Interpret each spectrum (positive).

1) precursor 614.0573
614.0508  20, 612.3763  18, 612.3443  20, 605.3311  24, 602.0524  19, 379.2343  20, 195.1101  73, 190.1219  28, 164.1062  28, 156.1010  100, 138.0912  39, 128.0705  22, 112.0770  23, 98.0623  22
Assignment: Fragments with one fitting formula: 138.0912 C8H12NO+, 128.0705 C6H10NO2+. No formula scored well. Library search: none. Retention 3.2 min.

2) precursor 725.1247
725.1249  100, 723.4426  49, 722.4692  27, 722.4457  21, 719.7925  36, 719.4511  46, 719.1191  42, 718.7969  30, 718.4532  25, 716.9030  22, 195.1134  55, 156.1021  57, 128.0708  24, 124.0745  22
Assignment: Fragments with one fitting formula: 156.1021 C8H14NO2+, 128.0708 C6H10NO2+. No formula scored well. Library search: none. Retention 3.3 min.

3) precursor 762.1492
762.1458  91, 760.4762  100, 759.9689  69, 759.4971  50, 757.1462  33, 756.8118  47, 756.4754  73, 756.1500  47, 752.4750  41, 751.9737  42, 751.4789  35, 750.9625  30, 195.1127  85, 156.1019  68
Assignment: Fragments with one fitting formula: 156.1019 C8H14NO2+. No formula scored well. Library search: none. Retention 3.4 min.

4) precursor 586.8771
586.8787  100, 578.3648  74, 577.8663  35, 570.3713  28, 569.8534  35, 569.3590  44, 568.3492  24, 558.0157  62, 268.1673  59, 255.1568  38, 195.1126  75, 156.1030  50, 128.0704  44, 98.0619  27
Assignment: Fragments with one fitting formula: 128.0704 C6H10NO2+. No formula scored well. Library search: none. Retention 3.0 min.

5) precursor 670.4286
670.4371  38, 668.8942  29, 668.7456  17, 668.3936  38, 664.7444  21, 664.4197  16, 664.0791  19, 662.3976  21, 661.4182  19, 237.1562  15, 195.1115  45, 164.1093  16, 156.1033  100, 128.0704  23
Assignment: Fragments with one fitting formula: 128.0704 C6H10NO2+. No formula scored well. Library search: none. Retention 3.3 min.

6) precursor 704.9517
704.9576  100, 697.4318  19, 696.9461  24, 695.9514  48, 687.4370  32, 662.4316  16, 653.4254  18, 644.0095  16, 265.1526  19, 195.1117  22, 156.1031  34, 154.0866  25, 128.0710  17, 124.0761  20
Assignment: Fragments with one fitting formula: 154.0866 C8H12NO2+, 128.0710 C6H10NO2+, 124.0761 C7H10NO+. No formula scored well. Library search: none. Retention 3.1 min.

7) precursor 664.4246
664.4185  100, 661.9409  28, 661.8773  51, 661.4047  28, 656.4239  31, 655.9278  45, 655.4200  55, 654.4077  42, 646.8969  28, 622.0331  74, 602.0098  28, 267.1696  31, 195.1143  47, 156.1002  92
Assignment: No formula scored well. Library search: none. Retention 3.0 min.

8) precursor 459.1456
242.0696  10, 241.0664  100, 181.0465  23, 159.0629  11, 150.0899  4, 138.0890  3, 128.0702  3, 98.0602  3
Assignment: Composition C18H28NaO12+; not identified further. Retention 3.2 min.

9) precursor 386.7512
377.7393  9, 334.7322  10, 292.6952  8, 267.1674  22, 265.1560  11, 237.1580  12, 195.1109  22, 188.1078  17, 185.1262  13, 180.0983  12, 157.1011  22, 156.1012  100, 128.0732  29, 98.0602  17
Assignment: Fragments with one fitting formula: 157.1011 C12H13+, 98.0602 C5H8NO+. No formula scored well. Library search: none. Retention 2.6 min.

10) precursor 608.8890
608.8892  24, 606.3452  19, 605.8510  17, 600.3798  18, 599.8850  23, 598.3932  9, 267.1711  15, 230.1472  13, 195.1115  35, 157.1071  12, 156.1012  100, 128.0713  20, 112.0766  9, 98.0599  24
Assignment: Fragments with one fitting formula: 128.0713 C6H10NO2+, 98.0599 C5H8NO+. No formula scored well. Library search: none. Retention 3.0 min.

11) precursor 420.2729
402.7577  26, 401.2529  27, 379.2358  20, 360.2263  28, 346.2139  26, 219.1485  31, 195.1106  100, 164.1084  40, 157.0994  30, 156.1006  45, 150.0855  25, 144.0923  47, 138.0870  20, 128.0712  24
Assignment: Fragments with one fitting formula: 128.0712 C6H10NO2+. No formula scored well. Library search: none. Retention 2.7 min.

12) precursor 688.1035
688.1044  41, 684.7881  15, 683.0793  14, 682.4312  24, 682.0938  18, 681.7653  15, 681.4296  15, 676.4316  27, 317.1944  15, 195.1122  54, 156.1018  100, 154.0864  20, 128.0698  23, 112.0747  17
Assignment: Fragments with one fitting formula: 156.1018 C8H14NO2+, 154.0864 C8H12NO2+. No formula scored well. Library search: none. Retention 3.3 min.

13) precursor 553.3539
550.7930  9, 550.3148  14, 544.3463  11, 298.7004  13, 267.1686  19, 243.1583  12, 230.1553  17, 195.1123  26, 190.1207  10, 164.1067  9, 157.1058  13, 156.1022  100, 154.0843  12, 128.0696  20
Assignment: Fragments with one fitting formula: 156.1022 C8H14NO2+. No formula scored well. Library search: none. Retention 2.9 min.

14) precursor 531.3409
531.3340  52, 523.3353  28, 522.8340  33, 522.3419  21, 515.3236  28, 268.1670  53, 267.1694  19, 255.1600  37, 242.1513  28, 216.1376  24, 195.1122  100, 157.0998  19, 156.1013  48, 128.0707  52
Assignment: Fragments with one fitting formula: 128.0707 C6H10NO2+. No formula scored well. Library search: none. Retention 2.9 min.

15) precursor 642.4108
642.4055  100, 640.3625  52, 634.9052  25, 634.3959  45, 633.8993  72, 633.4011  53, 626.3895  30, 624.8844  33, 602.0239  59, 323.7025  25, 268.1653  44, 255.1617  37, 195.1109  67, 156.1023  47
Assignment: Fragments with one fitting formula: 156.1023 C8H14NO2+. No formula scored well. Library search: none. Retention 3.0 min.

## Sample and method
Organism listed for the study: Coral
Mass spectrometer: Q Exactive
Project: Coral Organelles
Tags: Coral, non-targted metabolomics
